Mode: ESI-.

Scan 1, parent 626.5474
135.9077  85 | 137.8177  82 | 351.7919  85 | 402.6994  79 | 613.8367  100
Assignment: Reads as inorganic or metal-containing ion. It comes off at 3.9 min. Collision energy 77.

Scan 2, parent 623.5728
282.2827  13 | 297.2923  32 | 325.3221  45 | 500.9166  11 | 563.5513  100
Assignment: Neutral losses: C2H4O2 to 563.5513. Peaks explained: 563.5513 C36H71N2O2-, 325.3221 C20H41N2O-, 297.2923 C18H37N2O-. Tentatively N-[2-(hexadecanoylamino)ethyl]octadecanamide, CCCCCCCCCCCCCCCCCC(=O)NCCNC(=O)CCCCCCCCCCCCCCC or a related isomer (C36H72N2O2, [M+CH3COO]-). It comes off at 3.9 min. Collision energy 77.
Candidates for C36H72N2O2 [M+CH3COO]-, with the chance of each: N-[2-(hexadecanoylamino)ethyl]octadecanamide, CCCCCCCCCCCCCCCCCC(=O)NCCNC(=O)CCCCCCCCCCCCCCC, p=35% | none of these, p=65%

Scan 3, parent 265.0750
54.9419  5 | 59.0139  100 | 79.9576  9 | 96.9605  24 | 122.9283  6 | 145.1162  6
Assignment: C10H17O6S-; most likely C10H18O6S as [M-H]-. No structure assigned. This scan alone may not settle the call. It comes off at 3.9 min. Collision energy 77.

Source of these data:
Organism or sample type: Escherichia coli
Mass spectrometer: Thermo Orbitrap Exploris 240
Dose: 4x MIC
Time: 2 h
Material: bacterial cell pellet
Strain: clinical isolate
Dataset: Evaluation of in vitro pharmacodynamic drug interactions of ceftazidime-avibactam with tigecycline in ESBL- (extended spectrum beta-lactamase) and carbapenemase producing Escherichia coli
